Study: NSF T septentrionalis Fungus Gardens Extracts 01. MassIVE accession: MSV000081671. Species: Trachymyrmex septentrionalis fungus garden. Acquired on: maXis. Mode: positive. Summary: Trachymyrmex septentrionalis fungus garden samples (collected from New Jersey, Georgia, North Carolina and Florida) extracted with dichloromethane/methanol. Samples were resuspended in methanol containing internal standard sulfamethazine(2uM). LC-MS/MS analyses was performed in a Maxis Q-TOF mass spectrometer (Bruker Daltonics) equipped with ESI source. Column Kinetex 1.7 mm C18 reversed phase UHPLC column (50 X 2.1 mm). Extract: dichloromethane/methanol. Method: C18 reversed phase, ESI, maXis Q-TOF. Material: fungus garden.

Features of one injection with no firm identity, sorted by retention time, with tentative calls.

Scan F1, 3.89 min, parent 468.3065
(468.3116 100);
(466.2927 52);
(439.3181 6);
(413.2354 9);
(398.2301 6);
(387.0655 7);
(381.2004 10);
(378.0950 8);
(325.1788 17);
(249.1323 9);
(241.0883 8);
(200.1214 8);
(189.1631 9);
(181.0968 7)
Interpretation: Formula candidates: C24H42N3O6+ 0.15. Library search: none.

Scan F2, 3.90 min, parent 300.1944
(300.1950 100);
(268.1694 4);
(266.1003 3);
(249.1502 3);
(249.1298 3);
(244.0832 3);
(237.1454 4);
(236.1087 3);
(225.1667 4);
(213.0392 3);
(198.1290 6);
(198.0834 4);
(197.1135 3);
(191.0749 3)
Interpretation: Precursor loses CH4O to 268.1694. Formula: undetermined. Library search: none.

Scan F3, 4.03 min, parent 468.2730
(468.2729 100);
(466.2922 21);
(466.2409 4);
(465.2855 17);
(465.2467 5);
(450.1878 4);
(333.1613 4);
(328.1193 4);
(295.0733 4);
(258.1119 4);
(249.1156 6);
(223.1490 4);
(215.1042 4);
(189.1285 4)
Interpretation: Formula: undetermined. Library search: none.
